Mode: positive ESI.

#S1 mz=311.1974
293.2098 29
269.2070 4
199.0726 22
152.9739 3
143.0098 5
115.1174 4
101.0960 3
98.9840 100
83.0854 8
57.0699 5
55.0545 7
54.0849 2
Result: Low-mass fragments fit 83.0854 C6H11+, 57.0699 C4H9+, 55.0545 C4H7+. Formula: undetermined. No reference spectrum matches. Eluted at 653 s.

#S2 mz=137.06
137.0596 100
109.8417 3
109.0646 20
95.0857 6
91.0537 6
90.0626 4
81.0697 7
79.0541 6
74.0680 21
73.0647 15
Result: Formula: undetermined. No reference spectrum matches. Eluted at 662 s.

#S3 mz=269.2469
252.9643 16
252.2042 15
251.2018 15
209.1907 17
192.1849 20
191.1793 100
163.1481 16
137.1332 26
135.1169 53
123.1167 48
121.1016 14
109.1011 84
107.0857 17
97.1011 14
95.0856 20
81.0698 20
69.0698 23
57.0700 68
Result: Low-mass fragments fit 137.1332 C10H17+, 97.1011 C7H13+, 69.0698 C5H9+, 57.0700 C4H9+. Formula: undetermined. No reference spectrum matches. Eluted at 673 s.

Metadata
The study covers: Bacteria, Fungi
Instrument: Q Exactive Plus
Method: reverse phase LC-MS/MS, Q Exactive Plus
Material: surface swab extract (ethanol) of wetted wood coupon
Extract: ethanol swab extract
Study: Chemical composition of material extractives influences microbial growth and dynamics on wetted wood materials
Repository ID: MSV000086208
